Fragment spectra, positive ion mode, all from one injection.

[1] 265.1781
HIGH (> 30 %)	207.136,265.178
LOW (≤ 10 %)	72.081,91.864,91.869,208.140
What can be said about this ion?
Ion formula probably C14H26NaO3+. A better scan would help confirm this. Confidence 0.75. Retention time: 4.2 min.
Peak formulas, by exact mass: 265.178 precursor | 207.136 C11H20NaO2+ (C3H6O lost)

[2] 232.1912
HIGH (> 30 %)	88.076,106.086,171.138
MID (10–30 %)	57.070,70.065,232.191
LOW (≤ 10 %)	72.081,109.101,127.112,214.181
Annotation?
[M+H]+ of C12H25NO3, probably N,N-bis(2-hydroxyethyl)octanamide, CCCCCCCC(=O)N(CCO)CCO. Likely class: Fatty Acyls. Confidence 0.78. Retention time: 3.9 min.
Possible structures for C12H25NO3 [M+H]+ (probability): N,N-bis(2-hydroxyethyl)octanamide, CCCCCCCC(=O)N(CCO)CCO: 0.78 | other: 0.22
Peak formulas, by exact mass: 232.191 precursor | 171.138 C10H19O2+ (C2H7NO lost) | 106.086 C4H12NO2+ from *N(CCO)CCO | 88.076 C4H10NO+ (C8H16O2 lost) | 70.065 C4H8N+ (C8H18O3 lost) | 57.070 C4H9+ from *CCCC

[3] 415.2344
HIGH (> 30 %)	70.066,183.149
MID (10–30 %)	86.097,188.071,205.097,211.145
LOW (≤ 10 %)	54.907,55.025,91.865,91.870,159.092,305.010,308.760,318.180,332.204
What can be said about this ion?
Tentatively CCC(C)C(NC(=O)C1CCCN1)C(=O)NC(Cc1c[nH]c2ccccc12)C(=O)O or a related isomer (C22H30N4O4, [M+H]+). Confidence 0.53. Retention time: 4.3 min.
Possible structures for C22H30N4O4 [M+H]+ (probability): CC(C)CC(NC(=O)C1CCCN1)C(=O)NC(Cc1c[nH]c2ccccc12)C(=O)O: 0.23 | CCC(C)C(NC(=O)C1CCCN1)C(=O)NC(Cc1c[nH]c2ccccc12)C(=O)O: 0.10 | other: 0.67
Peak formulas, by exact mass: 211.145 C11H19N2O2+ | 205.097 C11H13N2O2+ | 188.071 C11H10NO2+ | 183.149 C10H19N2O+ | 159.092 C10H11N2+ | 86.097 C5H12N+ | 70.066 C4H8N+

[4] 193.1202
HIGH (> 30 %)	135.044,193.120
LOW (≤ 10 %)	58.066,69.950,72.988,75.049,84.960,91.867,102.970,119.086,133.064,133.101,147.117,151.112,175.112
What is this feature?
Small ions: 151.112 C10H15O+, 119.086 C9H11+, 58.066 C3H8N+. No confident formula. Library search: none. Retention time: 3.6 min.

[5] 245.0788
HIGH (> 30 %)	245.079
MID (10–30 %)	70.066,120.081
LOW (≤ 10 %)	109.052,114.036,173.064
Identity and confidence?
Small ions: 70.066 C4H8N+. No confident formula. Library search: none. Retention time: 5.0 min.

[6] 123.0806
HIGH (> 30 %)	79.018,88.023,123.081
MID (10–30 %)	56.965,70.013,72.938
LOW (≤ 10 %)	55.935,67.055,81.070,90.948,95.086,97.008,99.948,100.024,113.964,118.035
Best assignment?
Likely formula C8H10O ([M+H]+, ion C8H11O+). Retention time: 5.1 min.

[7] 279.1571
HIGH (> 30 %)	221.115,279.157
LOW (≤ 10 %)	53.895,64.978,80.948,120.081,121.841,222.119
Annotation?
Ion formula probably C14H24NaO4+. Confidence 0.77. Retention time: 3.6 min.
Peak formulas, by exact mass: 279.157 precursor | 221.115 C11H18NaO3+ (C3H6O lost)

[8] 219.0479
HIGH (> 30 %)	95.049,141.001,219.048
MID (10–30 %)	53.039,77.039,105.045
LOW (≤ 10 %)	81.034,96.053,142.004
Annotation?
[M+H]+ of C12H10O2S, probably Diphenylsulfone, O=S(=O)(c1ccccc1)c1ccccc1. Likely class: Benzene and substituted derivatives. Confidence 0.90. Retention time: 4.7 min.
Possible structures for C12H10O2S [M+H]+ (probability): Diphenylsulfone, O=S(=O)(c1ccccc1)c1ccccc1: 0.90 | other: 0.10
Peak formulas, by exact mass: 219.048 precursor | 141.001 C6H5O2S+ from *S(=O)(=O)c1ccccc1 | 95.049 C6H7O+ (C6H4OS lost) | 77.039 C6H5+ phenyl | 53.039 C4H5+ (C8H6O2S lost)

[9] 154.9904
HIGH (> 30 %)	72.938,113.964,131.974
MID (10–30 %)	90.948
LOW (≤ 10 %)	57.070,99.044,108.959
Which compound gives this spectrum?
Likely inorganic or metal-containing ion. Confidence 0.80. Retention time: 4.8 min.

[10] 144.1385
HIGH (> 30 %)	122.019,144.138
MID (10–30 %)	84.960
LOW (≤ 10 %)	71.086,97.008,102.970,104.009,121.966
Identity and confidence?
Ion formula C8H18NO+; adduct and structure open. Some main peaks are unassigned, so the spectrum may be mixed. Retention time: 3.7 min.

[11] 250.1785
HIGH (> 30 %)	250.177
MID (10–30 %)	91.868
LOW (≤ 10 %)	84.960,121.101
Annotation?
Ion formula C13H25NNaO2+; adduct and structure open. Another ion of the same compound would help confirm this. Retention time: 4.6 min.

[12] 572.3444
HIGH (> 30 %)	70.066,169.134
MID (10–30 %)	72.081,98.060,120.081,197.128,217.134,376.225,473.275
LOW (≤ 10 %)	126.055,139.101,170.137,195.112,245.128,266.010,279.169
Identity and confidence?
Tentatively CC(C)CC(NC(=O)C(Cc1ccccc1)NC(=O)C1CCCN1C(=O)C1CCCN1C(=O)C(N)C(C)C)C(=O)O or a related isomer (C30H45N5O6, [M+H]+). Likely class: Polypeptides. Confidence 0.60. Retention time: 3.6 min.
Possible structures for C30H45N5O6 [M+H]+ (probability): CC(C)CC(NC(=O)C(Cc1ccccc1)NC(=O)C1CCCN1C(=O)C1CCCN1C(=O)C(N)C(C)C)C(=O)O: 0.60 | other: 0.40
Peak formulas, by exact mass: 473.275 C25H37N4O5+ (C5H9NO lost) | 245.128 C14H17N2O2+ | 217.134 C13H17N2O+ | 197.128 C10H17N2O2+ | 169.134 C9H17N2O+ | 126.055 C6H8NO2+ | 120.081 C8H10N+ | 98.060 C5H8NO+ | 72.081 C4H10N+ | 70.066 C4H8N+

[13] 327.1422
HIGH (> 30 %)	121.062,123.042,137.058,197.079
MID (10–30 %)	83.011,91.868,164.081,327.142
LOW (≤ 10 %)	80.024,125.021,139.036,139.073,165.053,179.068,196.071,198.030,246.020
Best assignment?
Likely formula C14H24O7 ([M+Na]+, ion C14H24NaO7+). Confidence 0.85. Retention time: 4.2 min.
Peak formulas, by exact mass: 327.142 precursor | 197.079 C8H14NaO4+ (C6H10O3 lost) | 179.068 C8H12NaO3+ (C6H12O4 lost) | 165.053 C7H10NaO3+ (C7H14O4 lost) | 139.073 C6H12NaO2+ (C8H12O5 lost) | 139.036 C5H8NaO3+ (C9H16O4 lost) | 137.058 C6H10NaO2+ (C8H14O5 lost) | 125.021 C4H6NaO3+ | 123.042 C5H8NaO2+ | 121.062 C6H10NaO+ | 83.011 C2H4NaO2+

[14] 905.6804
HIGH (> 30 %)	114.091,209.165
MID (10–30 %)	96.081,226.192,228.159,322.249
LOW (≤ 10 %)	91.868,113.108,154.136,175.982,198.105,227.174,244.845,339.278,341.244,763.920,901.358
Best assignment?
Small ions: 114.091 C6H12NO+, 113.108 C6H13N2+, 96.081 C6H10N+. No confident formula. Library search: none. Retention time: 3.6 min.

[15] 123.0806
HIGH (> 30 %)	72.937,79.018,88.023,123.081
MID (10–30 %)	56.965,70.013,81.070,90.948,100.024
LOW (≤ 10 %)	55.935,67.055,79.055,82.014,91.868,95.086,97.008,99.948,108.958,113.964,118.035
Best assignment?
Likely formula C8H10O ([M+H]+, ion C8H11O+). Retention time: 4.6 min.

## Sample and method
Sample origin: Pseudomonas psychrophila
MS platform: Q Exactive
Preparation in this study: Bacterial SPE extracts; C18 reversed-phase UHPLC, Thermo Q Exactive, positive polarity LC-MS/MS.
Method: C18 RP, positive, Q Exactive
Project: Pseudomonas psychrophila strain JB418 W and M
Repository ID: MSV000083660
